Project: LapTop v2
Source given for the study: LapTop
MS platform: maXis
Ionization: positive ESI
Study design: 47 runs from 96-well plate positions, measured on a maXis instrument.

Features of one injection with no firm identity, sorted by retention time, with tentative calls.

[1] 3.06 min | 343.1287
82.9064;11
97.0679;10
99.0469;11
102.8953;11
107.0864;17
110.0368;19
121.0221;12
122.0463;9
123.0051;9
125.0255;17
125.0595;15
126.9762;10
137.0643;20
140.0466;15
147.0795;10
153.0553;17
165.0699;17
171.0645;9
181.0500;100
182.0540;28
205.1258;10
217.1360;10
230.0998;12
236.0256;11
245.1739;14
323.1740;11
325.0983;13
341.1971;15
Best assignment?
Tentative composition C18H19N2O5+. This scan alone may not settle the call.
Annotated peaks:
107.0864: C8H11+
110.0368: C6H6O2+•
125.0595: C7H9O2+
140.0466: C7H8O3+•
147.0795: C10H11O+ (loss of C8H8N2O4)
153.0553: C8H9O3+ (loss of C10H10N2O2)
165.0699: C13H9+ (loss of C5H10N2O5)
171.0645: C8H11O4+ (loss of C10H8N2O)
181.0500: C9H9O4+ (loss of C9H10N2O)

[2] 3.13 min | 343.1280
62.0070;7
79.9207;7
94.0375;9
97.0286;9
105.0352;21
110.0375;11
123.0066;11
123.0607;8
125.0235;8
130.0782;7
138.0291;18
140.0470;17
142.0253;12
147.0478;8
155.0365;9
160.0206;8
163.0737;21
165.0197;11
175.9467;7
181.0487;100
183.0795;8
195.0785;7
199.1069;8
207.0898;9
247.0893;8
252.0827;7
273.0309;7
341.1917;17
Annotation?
Tentative composition C18H19N2O5+.
Annotated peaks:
97.0286: C5H5O2+
125.0235: C6H5O3+
140.0470: C7H8O3+•
142.0253: C6H6O4+•
181.0487: C9H9O4+ (loss of C9H10N2O)
183.0795: C13H11O+ (loss of C5H8N2O4)

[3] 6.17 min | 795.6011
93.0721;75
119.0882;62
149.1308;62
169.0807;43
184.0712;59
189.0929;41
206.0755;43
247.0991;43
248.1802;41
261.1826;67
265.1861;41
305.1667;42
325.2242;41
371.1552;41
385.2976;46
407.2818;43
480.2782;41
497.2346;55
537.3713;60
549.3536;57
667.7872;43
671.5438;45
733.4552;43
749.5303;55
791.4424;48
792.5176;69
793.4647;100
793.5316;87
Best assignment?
Tentative composition C45H84N2O7P+.

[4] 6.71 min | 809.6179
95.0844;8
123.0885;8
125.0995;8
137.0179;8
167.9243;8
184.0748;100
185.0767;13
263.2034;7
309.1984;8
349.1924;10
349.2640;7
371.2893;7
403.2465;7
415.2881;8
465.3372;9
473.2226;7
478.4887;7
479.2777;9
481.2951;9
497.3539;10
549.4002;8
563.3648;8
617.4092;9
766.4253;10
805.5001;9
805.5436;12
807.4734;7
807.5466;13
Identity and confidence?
Tentative composition C46H86N2O7P+.
Annotated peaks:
184.0748: C12H10NO+
349.1924: C20H30O3P+
349.2640: C24H33N2+
371.2893: C20H39N2O4+

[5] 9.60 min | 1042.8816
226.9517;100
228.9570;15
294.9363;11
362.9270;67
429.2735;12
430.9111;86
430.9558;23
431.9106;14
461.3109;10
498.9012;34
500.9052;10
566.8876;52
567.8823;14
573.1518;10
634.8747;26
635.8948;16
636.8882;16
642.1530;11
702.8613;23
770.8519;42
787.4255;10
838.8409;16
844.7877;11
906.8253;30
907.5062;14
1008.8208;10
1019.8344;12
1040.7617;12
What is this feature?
Reads as salt cluster ion (C18H32O28P2Na9K2+).

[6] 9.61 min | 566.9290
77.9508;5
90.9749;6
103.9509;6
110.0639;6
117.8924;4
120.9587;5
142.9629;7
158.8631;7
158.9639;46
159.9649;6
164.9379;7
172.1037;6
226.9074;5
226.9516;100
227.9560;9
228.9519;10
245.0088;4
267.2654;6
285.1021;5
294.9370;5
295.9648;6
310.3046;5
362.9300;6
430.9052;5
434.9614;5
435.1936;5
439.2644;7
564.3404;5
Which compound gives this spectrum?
Likely inorganic or metal-containing ion.

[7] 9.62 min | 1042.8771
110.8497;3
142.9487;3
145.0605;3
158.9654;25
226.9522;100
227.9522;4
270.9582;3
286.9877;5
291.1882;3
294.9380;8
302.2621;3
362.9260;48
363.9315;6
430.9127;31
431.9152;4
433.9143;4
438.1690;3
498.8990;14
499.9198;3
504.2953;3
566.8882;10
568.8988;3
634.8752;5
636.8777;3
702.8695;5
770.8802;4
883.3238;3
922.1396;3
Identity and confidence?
Reads as salt cluster ion (C18H30O28S2Na9K2+).

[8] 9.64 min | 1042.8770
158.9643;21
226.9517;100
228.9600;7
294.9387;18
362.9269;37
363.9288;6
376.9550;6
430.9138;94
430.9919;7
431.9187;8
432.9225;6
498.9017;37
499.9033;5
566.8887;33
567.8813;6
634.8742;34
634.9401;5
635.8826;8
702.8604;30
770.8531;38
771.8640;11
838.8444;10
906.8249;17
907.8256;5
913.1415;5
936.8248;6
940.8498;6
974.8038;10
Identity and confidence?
Reads as salt cluster ion (C18H32O28P2Na9K2+).
